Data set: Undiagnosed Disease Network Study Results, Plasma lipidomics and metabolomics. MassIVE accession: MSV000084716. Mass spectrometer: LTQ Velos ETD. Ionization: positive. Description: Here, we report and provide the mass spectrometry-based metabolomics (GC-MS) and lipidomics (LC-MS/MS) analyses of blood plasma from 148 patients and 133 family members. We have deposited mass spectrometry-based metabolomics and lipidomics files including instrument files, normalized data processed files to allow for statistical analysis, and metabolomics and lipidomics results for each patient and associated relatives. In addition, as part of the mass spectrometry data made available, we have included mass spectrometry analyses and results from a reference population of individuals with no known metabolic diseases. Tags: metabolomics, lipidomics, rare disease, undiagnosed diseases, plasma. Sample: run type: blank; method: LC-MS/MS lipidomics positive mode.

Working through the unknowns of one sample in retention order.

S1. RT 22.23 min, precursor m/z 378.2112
97.0643	999	C6H9O+
99.0434	981	C5H7O2+
113.0578	296
115.0743	555	C6H11O2+
118.1093	250
123.0809	431	C8H11O+
131.0703	397	C6H11O3+
141.0905	493	C8H13O2+
142.0996	354
184.1165	328
204.2535	283
235.7797	225
309.8184	226
313.1815	288
318.2033	240
360.2396	362
366.2033	262
-> Best ion formula, uncertain: C17H32NO8+. This scan alone may not settle the call. Estimated probability 0.79.

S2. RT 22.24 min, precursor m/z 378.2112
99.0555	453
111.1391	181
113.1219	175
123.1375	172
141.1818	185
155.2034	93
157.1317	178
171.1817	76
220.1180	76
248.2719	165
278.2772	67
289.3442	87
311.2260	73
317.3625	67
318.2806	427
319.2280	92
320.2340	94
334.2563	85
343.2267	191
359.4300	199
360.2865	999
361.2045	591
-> Best ion formula, uncertain: C17H32NO8+. This scan alone may not settle the call.

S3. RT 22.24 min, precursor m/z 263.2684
104.9920	79
132.1381	999	C7H18NO+
146.1538	20
-> Best ion formula, uncertain: C14H35N2O2+. Estimated probability 0.74.

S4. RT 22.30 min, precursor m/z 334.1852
95.0855	161	C7H11+
97.0646	404	C6H9O+
99.0436	378	C5H7O2+
101.0595	250	C5H9O2+
113.0596	215	C6H9O2+
115.0749	342	C6H11O2+
123.0801	477	C8H11O+
131.0698	198	C6H11O3+
157.0859	164	C8H13O3+
169.0855	316	C9H13O3+
184.2285	139
187.8131	115
213.1105	113	C11H17O4+
215.1273	999	C11H19O4+
231.8782	124
232.8965	125
288.7162	116
311.1325	117
316.1890	303
-> Best ion formula, uncertain: C15H28NO7+. This scan alone may not settle the call. Estimated probability 0.65.

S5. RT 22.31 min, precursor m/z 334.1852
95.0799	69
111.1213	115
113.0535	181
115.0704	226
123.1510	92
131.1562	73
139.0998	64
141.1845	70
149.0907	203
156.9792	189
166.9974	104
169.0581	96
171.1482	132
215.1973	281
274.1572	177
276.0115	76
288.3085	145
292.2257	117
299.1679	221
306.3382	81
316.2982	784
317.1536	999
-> Best ion formula, uncertain: C15H28NO7+. This scan alone may not settle the call.

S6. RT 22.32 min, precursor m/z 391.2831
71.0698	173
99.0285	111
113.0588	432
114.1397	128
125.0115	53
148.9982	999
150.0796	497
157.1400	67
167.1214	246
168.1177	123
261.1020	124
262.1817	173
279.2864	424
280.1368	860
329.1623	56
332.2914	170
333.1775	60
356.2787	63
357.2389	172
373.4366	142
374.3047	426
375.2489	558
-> Best ion formula, uncertain: C24H39O4+. Much of the strong signal is not assigned to this ion.

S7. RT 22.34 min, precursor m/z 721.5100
95.0852	820	C7H11+
97.0996	240
99.0431	301	C5H7O2+
99.9032	256
109.1007	570	C8H13+
112.9170	288
123.0405	287	C2H7N2O4+
123.1162	401	C9H15+
153.0921	281
171.1015	715	C9H15O3+
192.9017	280
195.0988	379
239.2349	609	C16H31O+
283.2601	544
296.1833	280	C16H26NO4+
302.8911	262
465.3564	999	C28H49O5+
483.3665	541
511.2104	291
521.7337	238
694.5844	315
706.3376	257
-> A weak lead: PS O-31:2, C37H70NO9P, [M+NH4]+. Estimated probability 0.51.

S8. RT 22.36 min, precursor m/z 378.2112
97.0645	957	C6H9O+
99.0435	999	C5H7O2+
101.0591	558	C5H9O2+
113.0591	497	C6H9O2+
115.0751	875	C6H11O2+
123.0801	848	C8H11O+
141.0908	633	C8H13O2+
142.0988	525
173.8427	280
184.0959	360	C9H14NO3+
218.7726	305
359.2355	264
360.2680	580
-> Best ion formula, uncertain: C17H32NO8+. This scan alone may not settle the call. Estimated probability 0.77.

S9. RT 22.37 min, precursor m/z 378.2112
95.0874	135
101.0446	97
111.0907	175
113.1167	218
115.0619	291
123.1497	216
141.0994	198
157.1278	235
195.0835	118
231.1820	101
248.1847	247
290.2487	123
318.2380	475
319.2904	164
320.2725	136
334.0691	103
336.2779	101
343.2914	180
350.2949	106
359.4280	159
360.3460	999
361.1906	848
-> Best ion formula, uncertain: C17H32NO8+. This scan alone may not settle the call.

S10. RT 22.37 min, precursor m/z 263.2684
104.9919	64
132.1380	999	C7H18NO+
146.1536	20
-> Best ion formula, uncertain: C14H35N2O2+. Estimated probability 0.74.

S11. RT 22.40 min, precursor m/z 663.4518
551.4477	39
552.3547	113
607.5279	157
608.4325	999	C39H61O3P+•
609.1466	25
647.4879	21
-> [M+H]+ of C42H63O4P, probably Tris(2,4-di-tert-butylphenyl)phosphate, CC(C)(C)c1ccc(OP(=O)(Oc2ccc(C(C)(C)C)cc2C(C)(C)C)Oc2ccc(C(C)(C)C)cc2C(C)(C)C)c(C(C)(C)C)c1. Likely class: Organic phosphoric acids and derivatives. This scan alone may not settle the call. Estimated probability 0.77.
Possible structures for C42H63O4P [M+H]+ (probability): Tris(2,4-di-tert-butylphenyl)phosphate, CC(C)(C)c1ccc(OP(=O)(Oc2ccc(C(C)(C)C)cc2C(C)(C)C)Oc2ccc(C(C)(C)C)cc2C(C)(C)C)c(C(C)(C)C)c1 77% | not listed 23%

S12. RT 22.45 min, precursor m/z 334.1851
90.9754	173
91.0540	252	C7H7+
97.0643	622	C6H9O+
97.8853	152
99.0437	568	C5H7O2+
101.0595	395	C5H9O2+
109.0645	245	C7H9O+
111.0803	227	C7H11O+
113.0596	553	C6H9O2+
115.0753	369	C6H11O2+
123.0801	288	C8H11O+
125.0593	143	C7H9O2+
131.0699	356	C6H11O3+
134.1567	172
157.0838	159
158.1589	150
169.0864	229	C9H13O3+
171.0973	150
215.1275	999	C11H19O4+
245.8204	150
316.1924	223
318.8568	162
-> Best ion formula, uncertain: C15H28NO7+. The call may need more than this one scan. Estimated probability 0.82.

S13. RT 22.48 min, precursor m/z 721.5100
95.0848	673	C7H11+
100.0036	410	C3H2NO3+
106.0274	419	C6H4NO+
123.0417	619
155.9312	387
171.1006	565	C9H15O3+
184.0733	560	C5H15NO4P+
195.0990	624
211.0881	484
239.2361	968	C16H31O+
239.2776	489
283.2641	789	C18H35O2+
387.2015	444
464.3032	637
465.3640	999
477.2386	513
537.2246	459
661.4321	586	C34H64NO9P+•
-> Best ion formula, uncertain: C37H74N2O9P+. Estimated probability 0.51.

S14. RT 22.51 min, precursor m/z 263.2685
104.9919	48
132.1380	999	C7H18NO+
-> Best ion formula, uncertain: C14H35N2O2+. Estimated probability 0.74.

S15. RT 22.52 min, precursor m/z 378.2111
95.0852	399	C7H11+
97.0644	596	C6H9O+
99.0438	999	C5H7O2+
101.0593	369	C5H9O2+
105.0282	197
111.0805	503	C7H11O+
113.0597	523	C6H9O2+
115.0749	444	C6H11O2+
120.8425	208
123.0801	508	C8H11O+
139.1331	219
141.0908	468	C8H13O2+
147.8289	214
151.0771	230
159.9895	201
224.2295	256
274.3006	222
276.0056	249
346.2489	218
360.2955	318
-> Best ion formula, uncertain: C17H32NO8+. This scan alone may not settle the call. Estimated probability 0.74.

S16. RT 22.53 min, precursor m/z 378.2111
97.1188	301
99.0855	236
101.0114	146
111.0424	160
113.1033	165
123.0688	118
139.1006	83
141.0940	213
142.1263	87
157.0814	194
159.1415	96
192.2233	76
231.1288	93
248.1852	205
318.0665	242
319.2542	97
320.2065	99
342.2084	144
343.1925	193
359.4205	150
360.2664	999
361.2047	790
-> Best ion formula, uncertain: C17H32NO8+. This scan alone may not settle the call.

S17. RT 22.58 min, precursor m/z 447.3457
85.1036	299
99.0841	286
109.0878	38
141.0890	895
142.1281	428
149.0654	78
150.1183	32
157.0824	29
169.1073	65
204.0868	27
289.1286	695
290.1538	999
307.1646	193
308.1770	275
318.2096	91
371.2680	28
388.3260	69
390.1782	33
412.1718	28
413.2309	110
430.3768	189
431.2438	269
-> Best ion formula, uncertain: C28H47O4+. Much of the strong signal is not assigned to this ion.

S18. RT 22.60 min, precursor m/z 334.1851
97.0643	505	C6H9O+
99.0433	219	C5H7O2+
101.0592	280	C5H9O2+
108.0187	84
109.0640	137	C7H9O+
113.0591	211	C6H9O2+
115.0754	231	C6H11O2+
123.0807	156	C8H11O+
131.0703	193	C6H11O3+
163.1934	88
169.0877	174	C12H11N+•
172.8607	76
182.9353	85
191.1330	91
215.1275	999	C11H19O4+
241.2718	234
316.1328	90
316.1913	184
316.2240	144
-> Best ion formula, uncertain: C15H28NO7+. The call may need more than this one scan. Estimated probability 0.82.

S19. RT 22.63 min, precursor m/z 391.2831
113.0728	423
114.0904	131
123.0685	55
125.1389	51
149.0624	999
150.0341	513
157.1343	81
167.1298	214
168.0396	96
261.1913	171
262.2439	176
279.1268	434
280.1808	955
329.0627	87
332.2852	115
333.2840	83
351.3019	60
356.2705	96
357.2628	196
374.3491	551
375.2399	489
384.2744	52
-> Best ion formula, uncertain: C24H39O4+. This scan alone may not settle the call. Much of the strong signal is not assigned to this ion.

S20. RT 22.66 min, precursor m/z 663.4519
395.2634	20
439.2022	90	C26H32O4P+
440.2059	136
495.2656	409	C30H40O4P+
496.2688	999
551.3282	159	C34H48O4P+
552.3312	680	C34H49O4P+•
608.3941	172	C38H57O4P+•
-> [M+H]+ of C42H63O4P, probably Tris(2,4-di-tert-butylphenyl)phosphate, CC(C)(C)c1ccc(OP(=O)(Oc2ccc(C(C)(C)C)cc2C(C)(C)C)Oc2ccc(C(C)(C)C)cc2C(C)(C)C)c(C(C)(C)C)c1. Likely class: Organic phosphoric acids and derivatives. Estimated probability 0.82.
Possible structures for C42H63O4P [M+H]+ (probability): Tris(2,4-di-tert-butylphenyl)phosphate, CC(C)(C)c1ccc(OP(=O)(Oc2ccc(C(C)(C)C)cc2C(C)(C)C)Oc2ccc(C(C)(C)C)cc2C(C)(C)C)c(C(C)(C)C)c1 82% | not listed 18%

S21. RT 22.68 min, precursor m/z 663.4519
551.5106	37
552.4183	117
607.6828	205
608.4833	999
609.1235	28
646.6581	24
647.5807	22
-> Composition C42H64O4P+; not identified further. This scan alone may not settle the call.

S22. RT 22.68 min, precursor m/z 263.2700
104.9920	76
132.1381	999	C7H18NO+
245.1524	25
-> Best ion formula, uncertain: C14H35N2O2+. Estimated probability 0.74.
